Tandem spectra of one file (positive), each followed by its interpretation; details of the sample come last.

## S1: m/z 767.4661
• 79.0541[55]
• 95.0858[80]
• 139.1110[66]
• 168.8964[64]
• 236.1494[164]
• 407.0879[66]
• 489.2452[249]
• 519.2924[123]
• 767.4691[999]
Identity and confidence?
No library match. Formula: undetermined. Low-mass fragments fit 95.0858 C7H11+, 79.0541 C6H7+. Retention 535 s.

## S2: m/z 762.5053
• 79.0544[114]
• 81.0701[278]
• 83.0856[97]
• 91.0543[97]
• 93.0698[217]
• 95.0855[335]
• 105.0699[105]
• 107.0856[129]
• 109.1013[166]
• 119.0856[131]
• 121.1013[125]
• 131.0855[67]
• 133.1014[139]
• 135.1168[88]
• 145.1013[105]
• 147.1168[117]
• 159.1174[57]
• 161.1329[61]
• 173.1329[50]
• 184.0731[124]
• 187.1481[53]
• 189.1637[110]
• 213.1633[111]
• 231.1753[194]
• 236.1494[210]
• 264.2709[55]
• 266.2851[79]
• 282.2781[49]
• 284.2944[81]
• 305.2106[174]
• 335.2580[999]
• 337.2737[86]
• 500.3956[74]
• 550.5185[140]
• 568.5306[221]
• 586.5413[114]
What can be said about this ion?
Tentatively the lipid PE 38:7 (C43H72NO8P, [M+H]+). This scan alone may not settle the call. (p = 0.51). Retention 532 s.
Annotated peaks: 79.0544 C6H7+; 81.0701 C6H9+; 83.0856 C6H11+; 91.0543 C7H7+; 93.0698 C7H9+; 95.0855 C7H11+; 105.0699 C8H9+; 107.0856 C8H11+; 109.1013 C8H13+; 119.0856 C9H11+; 121.1013 C9H13+; 131.0855 C10H11+; 133.1014 C10H13+; 135.1168 C10H15+; 145.1013 C11H13+; 147.1168 C11H15+; 159.1174 C12H15+; 161.1329 C12H17+; 173.1329 C13H17+; 184.0731 C5H15NO4P+; 187.1481 C14H19+; 189.1637 C14H21+; 213.1633 C16H21+; 231.1753 C16H23O+; 236.1494 C10H22NO5+; 266.2851 C18H36N+; 282.2781 C18H36NO+; 284.2944 C18H38NO+; 305.2106 C19H29O3+; 335.2580 C21H35O3+; 337.2737 C21H37O3+; 550.5185 C35H68NO3+

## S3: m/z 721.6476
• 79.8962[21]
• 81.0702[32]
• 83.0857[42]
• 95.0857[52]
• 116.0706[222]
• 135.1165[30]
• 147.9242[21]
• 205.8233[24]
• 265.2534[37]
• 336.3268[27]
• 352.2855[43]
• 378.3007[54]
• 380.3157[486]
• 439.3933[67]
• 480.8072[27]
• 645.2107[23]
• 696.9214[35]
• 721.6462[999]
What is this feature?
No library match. Tentative formulas, best first: C44H85N2O5+ (score 0.21, explains 70%). Low-mass fragments fit 135.1165 C10H15+, 116.0706 C5H10NO2+, 95.0857 C7H11+, 83.0857 C6H11+, 81.0702 C6H9+. Retention 543 s.

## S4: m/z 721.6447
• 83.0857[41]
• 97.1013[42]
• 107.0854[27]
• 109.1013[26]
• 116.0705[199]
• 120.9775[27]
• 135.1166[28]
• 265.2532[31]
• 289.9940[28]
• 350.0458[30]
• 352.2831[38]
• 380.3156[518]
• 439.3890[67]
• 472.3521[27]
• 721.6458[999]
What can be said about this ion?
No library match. Tentative formulas, best first: C44H85N2O5+ (score 0.46, explains 85%). Low-mass fragments fit 135.1166 C10H15+, 116.0705 C5H10NO2+, 107.0854 C8H11+, 97.1013 C7H13+, 83.0857 C6H11+. Retention 542 s.

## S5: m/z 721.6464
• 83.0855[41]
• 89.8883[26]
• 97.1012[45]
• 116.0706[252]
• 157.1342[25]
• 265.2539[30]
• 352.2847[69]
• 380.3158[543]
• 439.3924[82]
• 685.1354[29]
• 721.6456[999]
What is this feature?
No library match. Tentative formulas, best first: C44H85N2O5+ (score 0.51, explains 78%). Under C44H85N2O5+: assigned ions: 380.3158 C23H42NO3+, 352.2847 C21H38NO3+, 265.2539 C18H33O+, 157.1342 C8H17N2O+, 116.0706 C5H10NO2+, 97.1012 C7H13+, 83.0855 C6H11+. Retention 532 s.

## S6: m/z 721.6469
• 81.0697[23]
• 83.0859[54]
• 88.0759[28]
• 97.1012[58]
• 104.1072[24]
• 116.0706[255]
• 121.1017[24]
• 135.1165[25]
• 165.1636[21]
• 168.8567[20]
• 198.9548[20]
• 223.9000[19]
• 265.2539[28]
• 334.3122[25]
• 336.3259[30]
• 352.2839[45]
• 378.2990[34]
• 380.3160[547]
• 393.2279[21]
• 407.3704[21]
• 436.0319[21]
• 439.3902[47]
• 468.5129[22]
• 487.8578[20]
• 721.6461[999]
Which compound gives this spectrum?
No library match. Tentative formulas, best first: C44H85N2O5+ (score 0.29, explains 90%). Low-mass fragments fit 116.0706 C5H10NO2+, 97.1012 C7H13+, 88.0759 C4H10NO+, 83.0859 C6H11+. Retention 549 s.

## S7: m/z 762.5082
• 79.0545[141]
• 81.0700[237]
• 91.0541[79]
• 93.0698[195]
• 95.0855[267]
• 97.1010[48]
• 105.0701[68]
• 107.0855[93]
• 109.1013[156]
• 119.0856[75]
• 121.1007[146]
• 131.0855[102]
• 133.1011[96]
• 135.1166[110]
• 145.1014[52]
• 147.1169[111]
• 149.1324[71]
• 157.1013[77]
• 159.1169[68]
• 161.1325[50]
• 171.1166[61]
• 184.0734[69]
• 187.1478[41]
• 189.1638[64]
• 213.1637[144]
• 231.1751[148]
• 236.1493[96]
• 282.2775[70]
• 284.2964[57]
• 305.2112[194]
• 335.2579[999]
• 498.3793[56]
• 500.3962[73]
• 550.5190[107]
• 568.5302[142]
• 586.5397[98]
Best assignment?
Ion C43H73NO8P+, likely [M+H]+ of C43H72NO8P; structure open. Likely class: Glycerophospholipids. This scan alone may not settle the call. (p = 0.81). Retention 532 s.
Annotated peaks: 79.0545 C6H7+; 81.0700 C6H9+; 91.0541 C7H7+; 93.0698 C7H9+; 95.0855 C7H11+; 97.1010 C7H13+; 105.0701 C8H9+; 107.0855 C8H11+; 109.1013 C8H13+; 119.0856 C9H11+; 121.1007 C9H13+; 131.0855 C10H11+; 133.1011 C10H13+; 135.1166 C10H15+; 145.1014 C11H13+; 147.1169 C11H15+; 149.1324 C11H17+; 157.1013 C12H13+; 159.1169 C12H15+; 161.1325 C12H17+; 171.1166 C13H15+; 184.0734 C5H15NO4P+; 187.1478 C14H19+; 189.1638 C14H21+; 213.1637 C16H21+; 231.1751 C16H23O+; 236.1493 C10H22NO5+; 284.2964 C18H38NO+; 305.2112 C19H29O3+; 335.2579 C21H35O3+; 550.5190 C35H68NO3+

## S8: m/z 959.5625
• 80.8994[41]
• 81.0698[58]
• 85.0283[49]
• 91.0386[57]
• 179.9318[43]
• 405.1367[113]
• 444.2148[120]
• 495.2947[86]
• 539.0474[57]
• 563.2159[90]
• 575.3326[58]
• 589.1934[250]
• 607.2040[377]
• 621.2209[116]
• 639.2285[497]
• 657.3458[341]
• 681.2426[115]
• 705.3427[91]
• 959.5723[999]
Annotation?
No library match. Formula: undetermined. Low-mass fragments fit 91.0386 C3H7O3+, 85.0283 C4H5O2+, 81.0698 C6H9+. Retention 539 s.

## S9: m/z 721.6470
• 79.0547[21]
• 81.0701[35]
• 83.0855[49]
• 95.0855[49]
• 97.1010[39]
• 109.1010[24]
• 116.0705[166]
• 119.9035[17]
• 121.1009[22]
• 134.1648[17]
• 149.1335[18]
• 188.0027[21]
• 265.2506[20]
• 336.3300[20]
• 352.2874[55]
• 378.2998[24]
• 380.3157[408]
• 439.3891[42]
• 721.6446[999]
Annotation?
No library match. Tentative formulas, best first: C44H85N2O5+ (score 0.35, explains 78%). Low-mass fragments fit 121.1009 C9H13+, 116.0705 C5H10NO2+, 109.1010 C8H13+, 97.1010 C7H13+, 95.0855 C7H11+, 83.0855 C6H11+, 81.0701 C6H9+, 79.0547 C6H7+. Retention 555 s.

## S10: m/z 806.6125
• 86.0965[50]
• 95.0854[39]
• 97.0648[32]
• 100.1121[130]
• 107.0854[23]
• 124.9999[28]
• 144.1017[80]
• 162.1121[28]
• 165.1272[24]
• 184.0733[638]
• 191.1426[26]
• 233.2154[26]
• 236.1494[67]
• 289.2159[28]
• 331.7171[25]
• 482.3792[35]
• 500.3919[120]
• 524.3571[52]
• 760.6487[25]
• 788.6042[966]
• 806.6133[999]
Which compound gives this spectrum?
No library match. Formula: undetermined. Losses from the precursor: H2O to 788.6042. Low-mass fragments fit 100.1121 C6H14N+, 86.0965 C5H12N+. Retention 540 s.

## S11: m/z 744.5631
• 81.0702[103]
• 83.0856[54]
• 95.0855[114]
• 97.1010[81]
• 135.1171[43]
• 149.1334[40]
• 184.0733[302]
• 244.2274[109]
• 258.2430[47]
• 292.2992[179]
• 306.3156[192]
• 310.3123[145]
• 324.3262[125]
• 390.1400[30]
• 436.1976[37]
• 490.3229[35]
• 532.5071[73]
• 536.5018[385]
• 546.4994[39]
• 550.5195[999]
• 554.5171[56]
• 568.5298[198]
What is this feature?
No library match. Formula: undetermined. Losses from the precursor: C6H8O6 to 568.5298. Low-mass fragments fit 97.1010 C7H13+, 95.0855 C7H11+, 83.0856 C6H11+, 81.0702 C6H9+. Retention 556 s.

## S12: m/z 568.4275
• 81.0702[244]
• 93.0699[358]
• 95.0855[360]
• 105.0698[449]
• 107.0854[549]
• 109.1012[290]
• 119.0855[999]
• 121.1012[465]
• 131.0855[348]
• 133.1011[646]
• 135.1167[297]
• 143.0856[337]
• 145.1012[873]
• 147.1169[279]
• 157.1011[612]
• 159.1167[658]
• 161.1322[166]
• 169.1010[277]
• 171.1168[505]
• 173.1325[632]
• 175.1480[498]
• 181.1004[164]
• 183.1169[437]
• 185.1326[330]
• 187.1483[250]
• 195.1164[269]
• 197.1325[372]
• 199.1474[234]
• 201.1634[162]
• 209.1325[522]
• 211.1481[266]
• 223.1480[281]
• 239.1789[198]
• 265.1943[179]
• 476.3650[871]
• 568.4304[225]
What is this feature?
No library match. Tentative formulas, best first: C36H59NO2P+ (score 0.13, explains 100%). Low-mass fragments fit 173.1325 C13H17+, 171.1168 C13H15+, 169.1010 C13H13+, 161.1322 C12H17+, 159.1167 C12H15+, 157.1011 C12H13+, 147.1169 C11H15+, 145.1012 C11H13+, 143.0856 C11H11+, 135.1167 C10H15+, 133.1011 C10H13+, 131.0855 C10H11+, 121.1012 C9H13+, 119.0855 C9H11+, 109.1012 C8H13+, 107.0854 C8H11+, 105.0698 C8H9+, 95.0855 C7H11+, 93.0699 C7H9+, 81.0702 C6H9+. Retention 544 s.

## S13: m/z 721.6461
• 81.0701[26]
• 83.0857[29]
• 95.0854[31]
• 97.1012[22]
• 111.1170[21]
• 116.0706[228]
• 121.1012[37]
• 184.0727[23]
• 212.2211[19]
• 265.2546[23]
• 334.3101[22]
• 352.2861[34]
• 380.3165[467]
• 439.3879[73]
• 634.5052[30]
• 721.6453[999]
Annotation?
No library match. Tentative formulas, best first: C44H85N2O5+ (score 0.45, explains 86%). Low-mass fragments fit 121.1012 C9H13+, 116.0706 C5H10NO2+, 95.0854 C7H11+, 83.0857 C6H11+, 81.0701 C6H9+. Retention 560 s.

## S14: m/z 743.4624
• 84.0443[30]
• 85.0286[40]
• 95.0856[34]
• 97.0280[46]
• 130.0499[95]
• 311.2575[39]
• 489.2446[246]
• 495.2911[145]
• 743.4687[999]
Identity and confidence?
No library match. Formula: undetermined. Low-mass fragments fit 130.0499 C5H8NO3+, 95.0856 C7H11+, 85.0286 C4H5O2+, 84.0443 C4H6NO+. Retention 552 s.

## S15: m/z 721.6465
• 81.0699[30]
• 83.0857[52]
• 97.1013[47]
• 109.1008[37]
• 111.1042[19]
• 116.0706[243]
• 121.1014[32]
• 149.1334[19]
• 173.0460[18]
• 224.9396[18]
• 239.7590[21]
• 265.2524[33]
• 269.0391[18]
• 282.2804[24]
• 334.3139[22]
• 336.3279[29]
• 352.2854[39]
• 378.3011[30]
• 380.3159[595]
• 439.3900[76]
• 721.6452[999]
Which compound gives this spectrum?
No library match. Tentative formulas, best first: C44H85N2O5+ (score 0.30, explains 84%). Low-mass fragments fit 121.1014 C9H13+, 116.0706 C5H10NO2+, 109.1008 C8H13+, 97.1013 C7H13+, 83.0857 C6H11+, 81.0699 C6H9+. Retention 537 s.

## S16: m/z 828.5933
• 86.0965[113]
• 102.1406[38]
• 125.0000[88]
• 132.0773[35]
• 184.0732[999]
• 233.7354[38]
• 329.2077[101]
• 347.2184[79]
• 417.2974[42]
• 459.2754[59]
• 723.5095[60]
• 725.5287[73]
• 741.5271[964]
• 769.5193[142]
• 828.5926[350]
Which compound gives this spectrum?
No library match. Formula: undetermined. Losses from the precursor: C3H9N to 769.5193. Low-mass fragments fit 86.0965 C5H12N+. Retention 563 s.

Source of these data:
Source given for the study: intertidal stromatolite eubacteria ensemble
Instrument: Q Exactive
Preparation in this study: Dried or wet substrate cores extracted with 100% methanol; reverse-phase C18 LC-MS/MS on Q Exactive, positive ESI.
Time: day 1
Method: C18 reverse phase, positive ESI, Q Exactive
Extract: methanol (100%)
Core depth: middle
Material: stromatolite substrate core
Setting: Middle of pool
Title: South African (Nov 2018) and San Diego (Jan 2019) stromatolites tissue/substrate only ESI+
